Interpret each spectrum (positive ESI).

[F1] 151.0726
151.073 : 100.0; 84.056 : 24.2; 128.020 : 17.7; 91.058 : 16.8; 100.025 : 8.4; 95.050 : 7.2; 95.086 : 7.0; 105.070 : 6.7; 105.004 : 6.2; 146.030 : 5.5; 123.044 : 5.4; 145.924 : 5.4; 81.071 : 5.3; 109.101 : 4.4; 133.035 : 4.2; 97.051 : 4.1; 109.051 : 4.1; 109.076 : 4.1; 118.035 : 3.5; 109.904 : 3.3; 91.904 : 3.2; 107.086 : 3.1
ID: By mass alone: 109.076 C6H9N2+, 109.051 C4H5N4+, 97.051 C3H5N4+, 95.086 C7H11+, 95.050 C6H7O+, 84.056 C3H6N3+, 81.071 C6H9+. No formula scored well. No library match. It comes off at 2.6 min.

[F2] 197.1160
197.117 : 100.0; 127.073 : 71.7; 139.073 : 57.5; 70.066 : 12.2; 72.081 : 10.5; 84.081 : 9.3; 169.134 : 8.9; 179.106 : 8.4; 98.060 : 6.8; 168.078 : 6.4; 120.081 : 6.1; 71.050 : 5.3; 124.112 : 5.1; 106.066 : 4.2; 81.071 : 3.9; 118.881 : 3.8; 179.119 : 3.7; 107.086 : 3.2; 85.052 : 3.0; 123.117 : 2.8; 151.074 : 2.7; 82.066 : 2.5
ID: Neutral losses: H2O to 179.106. By mass alone: 124.112 C8H14N+, 120.081 C8H10N+, 72.081 C4H10N+, 71.050 C4H7O+. No formula scored well. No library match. It comes off at 2.7 min.

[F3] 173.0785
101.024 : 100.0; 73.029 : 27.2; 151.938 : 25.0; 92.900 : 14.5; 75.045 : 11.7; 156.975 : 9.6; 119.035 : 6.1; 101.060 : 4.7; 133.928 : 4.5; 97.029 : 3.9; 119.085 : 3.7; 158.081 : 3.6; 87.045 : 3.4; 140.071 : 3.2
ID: Composition C6H14NaO4+; not identified further. This ion alone may not settle the call. It comes off at 2.8 min.

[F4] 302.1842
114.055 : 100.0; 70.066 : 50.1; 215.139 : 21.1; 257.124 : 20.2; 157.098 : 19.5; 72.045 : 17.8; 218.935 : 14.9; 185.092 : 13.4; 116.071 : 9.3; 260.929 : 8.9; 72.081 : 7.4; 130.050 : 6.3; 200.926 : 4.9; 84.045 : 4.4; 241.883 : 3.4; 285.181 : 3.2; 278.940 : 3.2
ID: By mass alone: 157.098 C7H13N2O2+, 116.071 C5H10NO2+, 114.055 C5H8NO2+, 72.081 C4H10N+, 72.045 C3H6NO+. No formula scored well. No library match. It comes off at 3.4 min.

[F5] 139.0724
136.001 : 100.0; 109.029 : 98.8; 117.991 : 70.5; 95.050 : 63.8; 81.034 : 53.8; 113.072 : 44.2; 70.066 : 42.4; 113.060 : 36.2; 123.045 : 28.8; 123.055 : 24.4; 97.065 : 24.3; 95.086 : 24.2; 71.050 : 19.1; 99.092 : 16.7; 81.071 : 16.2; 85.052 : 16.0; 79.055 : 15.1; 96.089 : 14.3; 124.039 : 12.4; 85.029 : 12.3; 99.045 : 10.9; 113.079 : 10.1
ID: By mass alone: 97.065 C6H9O+, 71.050 C4H7O+. No formula scored well. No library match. It comes off at 3.4 min.

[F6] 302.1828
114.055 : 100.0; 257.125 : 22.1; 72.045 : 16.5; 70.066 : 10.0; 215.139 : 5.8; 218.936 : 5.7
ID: Neutral losses: C2H7N to 257.125. By mass alone: 114.055 C5H8NO2+, 70.066 C4H8N+. No formula scored well. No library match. It comes off at 3.4 min.

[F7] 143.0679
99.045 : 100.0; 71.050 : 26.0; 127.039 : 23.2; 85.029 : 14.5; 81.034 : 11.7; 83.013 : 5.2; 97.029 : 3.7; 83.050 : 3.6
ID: By mass alone: 99.045 C5H7O2+, 85.029 C4H5O2+, 83.013 C4H3O2+, 71.050 C4H7O+. Candidate ion formulas, none certain: C5H12NaO3+ (score 0.18, explains 64%). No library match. It comes off at 3.6 min.

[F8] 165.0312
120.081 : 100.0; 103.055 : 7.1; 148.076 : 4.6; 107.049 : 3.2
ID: No formula scored well. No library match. It comes off at 4.1 min.

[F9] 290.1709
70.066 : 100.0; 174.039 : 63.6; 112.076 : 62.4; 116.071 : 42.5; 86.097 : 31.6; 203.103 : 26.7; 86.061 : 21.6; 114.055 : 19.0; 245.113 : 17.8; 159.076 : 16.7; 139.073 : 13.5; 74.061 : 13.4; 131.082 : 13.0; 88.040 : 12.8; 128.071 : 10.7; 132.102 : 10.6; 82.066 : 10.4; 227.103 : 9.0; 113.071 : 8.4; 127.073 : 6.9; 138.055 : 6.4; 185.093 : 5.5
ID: Tentatively Ile-Ser-Ala, CCC(C)C(N)C(=O)NC(CO)C(=O)NC(C)C(=O)O or a related isomer (C12H23N3O5, [M+H]+). Likely class: Polypeptides. This scan alone may not settle the call. Estimated probability 0.51. It comes off at 4.7 min.
Peaks: 70.066 C4H8N+; 74.061 C3H8NO+; 82.066 C5H8N+; 86.061 C4H8NO+; 86.097 C5H12N+; 88.040 C3H6NO2+; 112.076 C6H10NO+; 113.071 C5H9N2O+; 114.055 C5H8NO2+; 116.071 C5H10NO2+; 128.071 C6H10NO2+; 131.082 C5H11N2O2+; 132.102 C6H14NO2+; 138.055 C7H8NO2+; 159.076 C6H11N2O3+; 185.093 C8H13N2O3+; 203.103 C8H15N2O4+; 227.103 C10H15N2O4+; 245.113 C10H17N2O5+
Chance of each structure for C12H23N3O5 [M+H]+: Ile-Ser-Ala, CCC(C)C(N)C(=O)NC(CO)C(=O)NC(C)C(=O)O, p=37%; Leu-Ser-Ala, CC(C)CC(N)C(=O)NC(CO)C(=O)NC(C)C(=O)O, p=8%; none of these, p=55%

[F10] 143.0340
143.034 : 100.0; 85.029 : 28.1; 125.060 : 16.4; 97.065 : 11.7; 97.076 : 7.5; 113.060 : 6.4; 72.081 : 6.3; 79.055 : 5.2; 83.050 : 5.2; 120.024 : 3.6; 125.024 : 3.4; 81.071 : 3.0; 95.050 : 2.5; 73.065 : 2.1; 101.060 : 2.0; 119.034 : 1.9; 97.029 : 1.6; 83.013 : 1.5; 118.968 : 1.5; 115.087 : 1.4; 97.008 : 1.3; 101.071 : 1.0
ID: Best ion formula, uncertain: C6H7O4+. It comes off at 7.1 min.

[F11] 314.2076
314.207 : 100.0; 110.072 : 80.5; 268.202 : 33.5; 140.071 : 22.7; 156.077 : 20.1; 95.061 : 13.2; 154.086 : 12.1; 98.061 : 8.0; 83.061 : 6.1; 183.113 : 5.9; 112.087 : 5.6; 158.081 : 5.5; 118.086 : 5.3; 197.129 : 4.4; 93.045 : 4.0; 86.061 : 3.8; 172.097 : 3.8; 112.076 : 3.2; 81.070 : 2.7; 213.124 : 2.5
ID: Composition C15H28N3O4+; not identified further. This scan alone may not settle the call. Estimated probability 0.97. It comes off at 7.1 min.
Peaks: 83.061 C4H7N2+; 86.061 C4H8NO+; 93.045 C5H5N2+; 95.061 C5H7N2+; 98.061 C5H8NO+; 110.072 C5H8N3+; 112.087 C5H10N3+; 118.086 C5H12NO2+; 140.071 C7H10NO2+; 154.086 C8H12NO2+; 156.077 C6H10N3O2+; 172.097 C8H14NO3+; 183.113 C9H15N2O2+; 197.129 C10H17N2O2+; 268.202 C14H26N3O2+; 314.207 C15H28N3O4+ (precursor)

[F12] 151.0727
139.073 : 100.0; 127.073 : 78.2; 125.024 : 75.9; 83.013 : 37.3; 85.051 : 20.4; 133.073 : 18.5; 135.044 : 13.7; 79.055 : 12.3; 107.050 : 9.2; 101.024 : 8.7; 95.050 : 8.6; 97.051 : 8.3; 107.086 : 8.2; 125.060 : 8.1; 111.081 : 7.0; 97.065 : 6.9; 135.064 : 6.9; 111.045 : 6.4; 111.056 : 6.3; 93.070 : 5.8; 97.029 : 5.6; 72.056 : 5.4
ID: By mass alone: 111.081 C7H11O+, 111.056 C5H7N2O+, 107.050 C7H7O+, 97.065 C6H9O+, 97.051 C3H5N4+, 95.050 C6H7O+, 79.055 C6H7+. No formula scored well. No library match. It comes off at 7.2 min.

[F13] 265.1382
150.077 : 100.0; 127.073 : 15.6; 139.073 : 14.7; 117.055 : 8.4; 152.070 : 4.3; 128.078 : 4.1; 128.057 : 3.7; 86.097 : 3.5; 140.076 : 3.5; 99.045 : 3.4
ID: C7H13N12+; most likely C7H12N12 as [M+H]+. No structure assigned. Estimated probability 0.87. It comes off at 7.3 min.
Chance of each structure for C7H12N12 [M+H]+: Nc1nc(N)nc(NCNc2nc(N)nc(N)n2)n1, p=59%; none of these, p=41%

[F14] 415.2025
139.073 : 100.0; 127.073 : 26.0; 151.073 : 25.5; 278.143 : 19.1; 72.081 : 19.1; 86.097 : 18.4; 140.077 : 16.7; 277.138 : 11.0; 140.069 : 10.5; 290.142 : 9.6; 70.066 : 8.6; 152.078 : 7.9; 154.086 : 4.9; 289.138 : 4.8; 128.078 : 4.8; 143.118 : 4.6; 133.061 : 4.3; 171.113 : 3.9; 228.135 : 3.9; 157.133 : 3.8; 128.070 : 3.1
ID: By mass alone: 86.097 C5H12N+, 72.081 C4H10N+, 70.066 C4H8N+. No formula scored well. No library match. It comes off at 7.3 min.

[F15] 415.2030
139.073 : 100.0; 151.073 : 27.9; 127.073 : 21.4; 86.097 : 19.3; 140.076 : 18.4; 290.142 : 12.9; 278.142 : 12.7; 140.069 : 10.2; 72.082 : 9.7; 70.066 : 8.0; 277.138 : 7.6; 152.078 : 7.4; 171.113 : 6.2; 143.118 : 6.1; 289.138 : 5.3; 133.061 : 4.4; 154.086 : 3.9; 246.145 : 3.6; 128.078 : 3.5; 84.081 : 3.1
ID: By mass alone: 143.118 C7H15N2O+, 86.097 C5H12N+, 72.082 C4H10N+, 70.066 C4H8N+. No formula scored well. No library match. It comes off at 7.4 min.

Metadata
Source given for the study: Streptomyces
Instrument: Q Exactive
Study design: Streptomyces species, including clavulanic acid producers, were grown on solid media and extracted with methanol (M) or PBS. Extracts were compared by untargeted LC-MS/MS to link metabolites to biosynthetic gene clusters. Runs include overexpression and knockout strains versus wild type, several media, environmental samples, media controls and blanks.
Sample metadata: extract: methanol
Project: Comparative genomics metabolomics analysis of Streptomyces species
